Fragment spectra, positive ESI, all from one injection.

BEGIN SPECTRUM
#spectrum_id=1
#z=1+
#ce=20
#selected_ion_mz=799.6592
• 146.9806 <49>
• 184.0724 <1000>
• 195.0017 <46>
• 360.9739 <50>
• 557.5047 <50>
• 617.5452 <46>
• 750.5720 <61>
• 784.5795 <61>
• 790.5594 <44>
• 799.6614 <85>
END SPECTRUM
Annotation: Lipid SM 41:2;O2 (C46H91N2O6P, [M+H]+); chains and positions are not fixed. This scan alone may not settle the call. Estimated probability 0.92. Elutes at 824 s.
Assigned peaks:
  m/z 799.6614 precursor
  m/z 184.0724 C5H15NO4P+

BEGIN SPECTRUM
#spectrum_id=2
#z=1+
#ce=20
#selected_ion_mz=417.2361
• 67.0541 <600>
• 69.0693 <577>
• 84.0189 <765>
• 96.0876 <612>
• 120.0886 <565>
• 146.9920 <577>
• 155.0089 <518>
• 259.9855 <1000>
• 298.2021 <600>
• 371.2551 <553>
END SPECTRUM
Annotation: Small ions: 69.0693 C5H9+, 67.0541 C5H7+. Formula: undetermined. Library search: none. Elutes at 824 s.

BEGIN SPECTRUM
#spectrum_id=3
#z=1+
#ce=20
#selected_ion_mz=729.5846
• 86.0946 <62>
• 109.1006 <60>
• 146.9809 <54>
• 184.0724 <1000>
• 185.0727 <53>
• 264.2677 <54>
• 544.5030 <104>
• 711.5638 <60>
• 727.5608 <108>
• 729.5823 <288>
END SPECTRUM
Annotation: Lipid SM 36:2;O2 (C41H81N2O6P, [M+H]+); chains and positions are not fixed. This scan alone may not settle the call. Estimated probability 0.93. Elutes at 827 s.
Assigned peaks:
  m/z 729.5823 precursor
  m/z 184.0724 C5H15NO4P+
  m/z 109.1006 C8H13+

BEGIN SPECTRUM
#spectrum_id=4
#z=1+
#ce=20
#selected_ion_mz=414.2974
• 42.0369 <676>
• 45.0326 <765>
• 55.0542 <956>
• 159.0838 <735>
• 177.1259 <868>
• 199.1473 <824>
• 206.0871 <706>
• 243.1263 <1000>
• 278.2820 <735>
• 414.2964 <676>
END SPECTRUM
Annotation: Small ions: 55.0542 C4H7+. Formula: undetermined. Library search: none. Elutes at 826 s.

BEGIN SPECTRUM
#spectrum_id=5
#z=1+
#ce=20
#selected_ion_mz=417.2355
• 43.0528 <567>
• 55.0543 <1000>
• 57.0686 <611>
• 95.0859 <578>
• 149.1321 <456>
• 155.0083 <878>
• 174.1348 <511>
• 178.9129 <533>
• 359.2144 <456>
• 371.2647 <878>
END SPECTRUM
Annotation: Small ions: 55.0543 C4H7+. Formula: undetermined. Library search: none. Elutes at 825 s.

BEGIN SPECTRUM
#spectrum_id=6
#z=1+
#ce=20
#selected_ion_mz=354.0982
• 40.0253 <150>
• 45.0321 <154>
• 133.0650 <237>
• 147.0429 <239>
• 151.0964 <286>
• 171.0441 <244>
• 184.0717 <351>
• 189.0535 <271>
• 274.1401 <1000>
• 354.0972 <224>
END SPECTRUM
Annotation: Small ions: 151.0964 C7H11N4+. Formula: undetermined. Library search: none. Elutes at 822 s.

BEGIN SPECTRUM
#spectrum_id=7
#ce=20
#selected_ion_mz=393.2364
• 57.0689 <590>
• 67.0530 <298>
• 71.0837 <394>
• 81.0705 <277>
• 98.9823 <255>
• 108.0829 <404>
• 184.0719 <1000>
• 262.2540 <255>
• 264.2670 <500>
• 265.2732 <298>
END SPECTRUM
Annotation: Small ions: 57.0689 C4H9+. Formula: undetermined. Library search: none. Elutes at 829 s.

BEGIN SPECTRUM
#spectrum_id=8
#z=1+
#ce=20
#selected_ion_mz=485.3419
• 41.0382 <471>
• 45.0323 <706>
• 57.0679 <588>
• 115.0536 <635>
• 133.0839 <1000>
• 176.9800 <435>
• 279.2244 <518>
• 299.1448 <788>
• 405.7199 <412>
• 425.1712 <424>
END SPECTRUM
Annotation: Small ions: 115.0536 C9H7+, 41.0382 C3H5+. Formula: undetermined. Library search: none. Elutes at 827 s.

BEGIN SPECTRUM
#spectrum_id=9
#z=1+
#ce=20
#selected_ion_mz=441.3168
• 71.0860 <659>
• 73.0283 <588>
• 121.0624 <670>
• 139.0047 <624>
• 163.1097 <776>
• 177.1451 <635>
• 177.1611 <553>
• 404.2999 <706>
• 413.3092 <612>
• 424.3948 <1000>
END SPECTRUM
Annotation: Small ions: 73.0283 C3H5O2+. Formula: undetermined. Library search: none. Elutes at 828 s.

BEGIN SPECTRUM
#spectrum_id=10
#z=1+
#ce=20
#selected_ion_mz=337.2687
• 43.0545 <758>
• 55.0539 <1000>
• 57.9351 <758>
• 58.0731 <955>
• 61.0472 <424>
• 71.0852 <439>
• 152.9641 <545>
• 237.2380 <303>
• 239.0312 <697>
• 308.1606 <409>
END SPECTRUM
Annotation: Small ions: 71.0852 C5H11+, 55.0539 C4H7+, 43.0545 C3H7+. Formula: undetermined. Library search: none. Elutes at 826 s.

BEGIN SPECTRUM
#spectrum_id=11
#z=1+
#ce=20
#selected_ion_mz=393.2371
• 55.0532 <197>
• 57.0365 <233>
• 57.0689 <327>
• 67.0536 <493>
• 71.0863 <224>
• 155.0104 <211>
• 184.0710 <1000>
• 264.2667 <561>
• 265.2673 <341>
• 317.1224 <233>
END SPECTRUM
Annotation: Small ions: 67.0536 C5H7+, 57.0689 C4H9+. Formula: undetermined. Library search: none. Elutes at 828 s.

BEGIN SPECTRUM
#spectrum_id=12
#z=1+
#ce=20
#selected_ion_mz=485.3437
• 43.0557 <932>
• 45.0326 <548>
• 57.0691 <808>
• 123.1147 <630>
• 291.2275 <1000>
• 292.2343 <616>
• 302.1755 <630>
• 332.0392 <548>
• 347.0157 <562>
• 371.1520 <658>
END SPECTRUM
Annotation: Small ions: 57.0691 C4H9+. Formula: undetermined. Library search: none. Elutes at 822 s.

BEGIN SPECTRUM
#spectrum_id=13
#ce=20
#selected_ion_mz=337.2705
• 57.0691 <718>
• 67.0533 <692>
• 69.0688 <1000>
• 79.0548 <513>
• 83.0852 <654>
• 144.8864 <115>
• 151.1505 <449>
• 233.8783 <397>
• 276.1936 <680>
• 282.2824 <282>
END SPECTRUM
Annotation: Small ions: 83.0852 C6H11+, 67.0533 C5H7+, 57.0691 C4H9+. Formula: undetermined. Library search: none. Elutes at 824 s.

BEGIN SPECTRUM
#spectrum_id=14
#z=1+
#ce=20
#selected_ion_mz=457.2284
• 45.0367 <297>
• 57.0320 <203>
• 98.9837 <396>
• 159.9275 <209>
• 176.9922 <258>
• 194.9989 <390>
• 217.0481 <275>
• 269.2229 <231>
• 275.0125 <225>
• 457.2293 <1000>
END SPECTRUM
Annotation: A weak lead: LPA 18:2, C21H39O7P, [M+Na]+. Elutes at 827 s.

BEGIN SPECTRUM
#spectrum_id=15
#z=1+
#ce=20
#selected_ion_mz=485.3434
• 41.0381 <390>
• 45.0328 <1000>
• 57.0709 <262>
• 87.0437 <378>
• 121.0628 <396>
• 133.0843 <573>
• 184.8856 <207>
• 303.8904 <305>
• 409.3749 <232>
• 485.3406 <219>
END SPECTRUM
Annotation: Small ions: 87.0437 C4H7O2+, 45.0328 C2H5O+, 41.0381 C3H5+. Formula: undetermined. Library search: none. Elutes at 824 s.

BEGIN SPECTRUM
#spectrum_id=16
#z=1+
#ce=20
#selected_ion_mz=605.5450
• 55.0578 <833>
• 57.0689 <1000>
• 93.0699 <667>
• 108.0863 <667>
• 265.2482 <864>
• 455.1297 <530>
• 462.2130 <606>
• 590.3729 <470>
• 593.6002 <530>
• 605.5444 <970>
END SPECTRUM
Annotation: The ion is C39H73O4+. This scan alone may not settle the call. Some main peaks are unassigned, so the spectrum may be mixed. Elutes at 825 s.

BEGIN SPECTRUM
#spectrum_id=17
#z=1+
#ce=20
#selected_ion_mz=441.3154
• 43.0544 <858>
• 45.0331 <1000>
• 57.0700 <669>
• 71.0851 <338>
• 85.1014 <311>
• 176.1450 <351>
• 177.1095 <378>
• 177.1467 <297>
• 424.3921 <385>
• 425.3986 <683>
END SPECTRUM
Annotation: Small ions: 71.0851 C5H11+, 45.0331 C2H5O+, 43.0544 C3H7+. Formula: undetermined. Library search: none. Elutes at 828 s.

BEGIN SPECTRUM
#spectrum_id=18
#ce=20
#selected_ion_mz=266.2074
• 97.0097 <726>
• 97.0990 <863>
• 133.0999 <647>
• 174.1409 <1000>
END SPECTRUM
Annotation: Best ion formula, uncertain: C14H29NNaO2+. Another ion of the same compound would help confirm this. Some main peaks are unassigned, so the spectrum may be mixed. Elutes at 824 s.

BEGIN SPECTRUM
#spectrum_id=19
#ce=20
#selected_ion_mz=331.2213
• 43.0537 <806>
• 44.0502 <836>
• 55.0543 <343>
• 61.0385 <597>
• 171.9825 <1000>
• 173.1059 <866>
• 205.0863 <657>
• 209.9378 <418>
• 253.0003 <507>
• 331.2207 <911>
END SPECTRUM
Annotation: Small ions: 55.0543 C4H7+, 43.0537 C3H7+. Formula: undetermined. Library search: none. Elutes at 825 s.

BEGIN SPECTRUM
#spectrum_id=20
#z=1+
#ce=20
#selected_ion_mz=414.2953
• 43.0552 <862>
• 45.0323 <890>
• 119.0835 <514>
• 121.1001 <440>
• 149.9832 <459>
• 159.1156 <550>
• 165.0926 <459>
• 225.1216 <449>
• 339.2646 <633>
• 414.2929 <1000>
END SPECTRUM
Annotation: Neutral losses: C2H5NO2 to 339.2646. Small ions: 159.1156 C12H15+, 121.1001 C9H13+. Formula: undetermined. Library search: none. Elutes at 826 s.

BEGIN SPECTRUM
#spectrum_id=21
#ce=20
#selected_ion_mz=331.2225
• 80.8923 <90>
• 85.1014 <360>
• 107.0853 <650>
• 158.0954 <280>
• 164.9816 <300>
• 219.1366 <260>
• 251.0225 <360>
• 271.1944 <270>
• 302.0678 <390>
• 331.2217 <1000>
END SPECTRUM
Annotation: Small ions: 107.0853 C8H11+. Formula: undetermined. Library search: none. Elutes at 824 s.

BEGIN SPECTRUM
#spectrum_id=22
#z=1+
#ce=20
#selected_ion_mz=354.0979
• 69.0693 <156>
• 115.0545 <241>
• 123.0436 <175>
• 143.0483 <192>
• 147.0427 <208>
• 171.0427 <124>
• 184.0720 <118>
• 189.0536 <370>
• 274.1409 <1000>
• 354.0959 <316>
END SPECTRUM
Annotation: C16H20NO6S+; most likely C16H19NO6S as [M+H]+. No structure assigned. Estimated probability 0.89. Elutes at 823 s.
Assigned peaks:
  m/z 354.0959 precursor
  m/z 274.1409 C16H20NO3+ (SO3 lost)
  m/z 189.0536 C11H9O3+
  m/z 184.0720 C9H12O4+•
  m/z 171.0427 C11H7O2+
  m/z 147.0427 C9H7O2+
  m/z 143.0483 C10H7O+
  m/z 123.0436 C7H7O2+
  m/z 69.0693 C5H9+

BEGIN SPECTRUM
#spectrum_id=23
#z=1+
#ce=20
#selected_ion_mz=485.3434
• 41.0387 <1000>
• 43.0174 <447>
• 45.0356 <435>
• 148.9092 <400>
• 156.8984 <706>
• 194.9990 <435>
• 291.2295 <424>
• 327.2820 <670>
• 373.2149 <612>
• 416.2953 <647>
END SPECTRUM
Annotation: Small ions: 43.0174 C2H3O+, 41.0387 C3H5+. Formula: undetermined. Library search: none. Elutes at 828 s.

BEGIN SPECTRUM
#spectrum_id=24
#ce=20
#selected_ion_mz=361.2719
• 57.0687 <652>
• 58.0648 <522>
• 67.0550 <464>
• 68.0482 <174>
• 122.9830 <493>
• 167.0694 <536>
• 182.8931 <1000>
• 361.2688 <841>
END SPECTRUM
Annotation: Small ions: 167.0694 C9H11O3+, 58.0648 C3H8N+. Formula: undetermined. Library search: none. Elutes at 822 s.

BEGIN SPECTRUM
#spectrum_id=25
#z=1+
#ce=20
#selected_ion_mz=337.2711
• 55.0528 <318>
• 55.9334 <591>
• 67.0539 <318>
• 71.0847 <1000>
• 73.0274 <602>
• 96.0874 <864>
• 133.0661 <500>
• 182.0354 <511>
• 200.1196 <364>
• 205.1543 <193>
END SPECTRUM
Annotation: Best ion formula, uncertain: C21H37O3+. This scan alone may not settle the call. Elutes at 823 s.

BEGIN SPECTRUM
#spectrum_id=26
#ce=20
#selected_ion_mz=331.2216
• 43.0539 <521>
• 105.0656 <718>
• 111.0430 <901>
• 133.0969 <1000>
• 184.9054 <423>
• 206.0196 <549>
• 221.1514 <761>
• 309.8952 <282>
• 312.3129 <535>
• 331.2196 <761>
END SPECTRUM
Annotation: Small ions: 111.0430 C6H7O2+, 105.0656 C3H9N2O2+, 43.0539 C3H7+. Formula: undetermined. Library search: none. Elutes at 826 s.

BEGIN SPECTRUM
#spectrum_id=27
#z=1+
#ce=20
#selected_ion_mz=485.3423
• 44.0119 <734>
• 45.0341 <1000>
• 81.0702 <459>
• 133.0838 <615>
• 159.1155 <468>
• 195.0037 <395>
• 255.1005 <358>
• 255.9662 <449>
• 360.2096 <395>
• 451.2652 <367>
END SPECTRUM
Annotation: Small ions: 159.1155 C12H15+. Formula: undetermined. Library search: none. Elutes at 828 s.

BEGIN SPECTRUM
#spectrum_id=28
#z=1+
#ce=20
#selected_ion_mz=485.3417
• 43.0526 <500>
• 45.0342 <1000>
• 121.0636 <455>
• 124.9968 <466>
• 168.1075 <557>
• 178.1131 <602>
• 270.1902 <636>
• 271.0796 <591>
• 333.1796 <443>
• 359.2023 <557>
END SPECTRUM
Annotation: Small ions: 121.0636 C8H9O+. Formula: undetermined. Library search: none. Elutes at 823 s.

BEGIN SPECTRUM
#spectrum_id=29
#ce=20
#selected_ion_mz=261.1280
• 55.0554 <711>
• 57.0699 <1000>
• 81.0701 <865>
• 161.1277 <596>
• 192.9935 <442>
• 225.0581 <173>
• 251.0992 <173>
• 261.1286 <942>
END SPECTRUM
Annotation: Small ions: 57.0699 C4H9+. Formula: undetermined. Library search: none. Elutes at 825 s.

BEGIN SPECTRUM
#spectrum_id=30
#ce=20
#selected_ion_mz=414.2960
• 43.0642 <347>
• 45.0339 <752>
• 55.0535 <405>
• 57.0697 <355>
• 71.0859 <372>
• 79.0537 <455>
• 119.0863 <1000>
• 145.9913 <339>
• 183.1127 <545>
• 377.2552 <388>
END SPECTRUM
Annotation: Best ion formula, uncertain: C26H40NO3+. Another ion of the same compound would help confirm this. The spectrum may be mixed. Elutes at 825 s.

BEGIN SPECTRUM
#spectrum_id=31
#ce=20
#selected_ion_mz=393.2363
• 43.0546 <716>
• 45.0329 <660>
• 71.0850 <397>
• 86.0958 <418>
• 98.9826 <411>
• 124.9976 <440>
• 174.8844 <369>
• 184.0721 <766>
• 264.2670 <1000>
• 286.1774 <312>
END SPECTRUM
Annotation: Small ions: 86.0958 C5H12N+, 71.0850 C5H11+, 45.0329 C2H5O+. Formula: undetermined. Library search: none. Elutes at 824 s.

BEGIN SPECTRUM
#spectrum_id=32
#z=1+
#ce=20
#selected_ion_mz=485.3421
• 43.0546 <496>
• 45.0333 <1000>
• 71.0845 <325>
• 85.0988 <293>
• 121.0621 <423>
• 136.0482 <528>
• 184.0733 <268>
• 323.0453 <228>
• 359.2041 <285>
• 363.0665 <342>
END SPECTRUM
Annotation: Small ions: 71.0845 C5H11+, 45.0333 C2H5O+. Formula: undetermined. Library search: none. Elutes at 825 s.

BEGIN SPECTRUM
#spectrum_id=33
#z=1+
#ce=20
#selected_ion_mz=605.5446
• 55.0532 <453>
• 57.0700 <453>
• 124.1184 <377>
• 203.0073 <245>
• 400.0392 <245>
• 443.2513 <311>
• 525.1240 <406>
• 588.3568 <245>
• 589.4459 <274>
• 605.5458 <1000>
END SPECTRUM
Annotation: Best ion formula, uncertain: C39H73O4+. Some main peaks are unassigned, so the spectrum may be mixed. Elutes at 829 s.

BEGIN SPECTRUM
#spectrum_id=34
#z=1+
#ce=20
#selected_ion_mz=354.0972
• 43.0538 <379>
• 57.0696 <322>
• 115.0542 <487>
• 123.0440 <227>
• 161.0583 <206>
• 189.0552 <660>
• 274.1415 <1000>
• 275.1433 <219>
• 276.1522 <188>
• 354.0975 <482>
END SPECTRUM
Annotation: Best ion formula, uncertain: C16H20NO6S+. Estimated probability 0.57. Elutes at 823 s.
Assigned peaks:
  m/z 354.0975 precursor
  m/z 274.1415 C16H20NO3+ (SO3 lost)
  m/z 161.0583 C10H9O2+
  m/z 123.0440 C7H7O2+
  m/z 115.0542 C9H7+
  m/z 57.0696 C4H9+
  m/z 43.0538 C3H7+

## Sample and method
Source: Homo sapiens
Instrument: Bruker TIMS tof MS
Material: urine
Extract: FASP residue (concentrate)
Sample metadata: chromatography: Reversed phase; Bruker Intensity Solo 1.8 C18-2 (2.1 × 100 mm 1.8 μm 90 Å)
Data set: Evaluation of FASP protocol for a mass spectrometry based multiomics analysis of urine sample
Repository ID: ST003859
